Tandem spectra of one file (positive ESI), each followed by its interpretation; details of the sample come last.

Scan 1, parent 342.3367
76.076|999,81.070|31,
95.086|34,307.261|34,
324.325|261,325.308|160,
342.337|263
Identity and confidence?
Tentatively N-(2-hydroxypropyl)octadecanamide, CCCCCCCCCCCCCCCCCC(=O)NCC(C)O or a related isomer (C21H43NO2, [M+H]+). Class: Fatty Acyls. Retention 5.8 min.
Assigned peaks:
  76.076 C3H10NO+
  324.325 C21H42NO+ (loss of H2O)
  325.308 C21H41O2+ (loss of NH3)
  342.337 C21H44NO2+ (precursor)
Possible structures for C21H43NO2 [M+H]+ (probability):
  N-(2-hydroxypropyl)octadecanamide, CCCCCCCCCCCCCCCCCC(=O)NCC(C)O, p=0.58
  not listed, p=0.42

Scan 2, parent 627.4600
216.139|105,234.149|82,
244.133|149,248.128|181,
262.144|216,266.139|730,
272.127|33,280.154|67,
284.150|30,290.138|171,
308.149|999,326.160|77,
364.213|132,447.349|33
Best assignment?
Best ion formula, uncertain: C37H64NaO6+. This ion alone may not settle the call. Much of the strong signal is not assigned to this ion. Retention 5.8 min.

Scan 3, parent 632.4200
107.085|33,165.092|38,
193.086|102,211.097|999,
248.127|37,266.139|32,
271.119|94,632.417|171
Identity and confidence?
Tentative formulas, best first: C33H62NO8S+, score 0.17; C36H58NO8+, score 0.11. Retention 5.8 min.

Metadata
MS platform: Q-Exactive
Study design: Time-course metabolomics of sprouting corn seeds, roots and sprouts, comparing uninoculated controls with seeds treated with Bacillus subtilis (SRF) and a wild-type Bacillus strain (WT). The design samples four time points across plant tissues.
Run type: blank
Title: Corn Time Laps II
Repository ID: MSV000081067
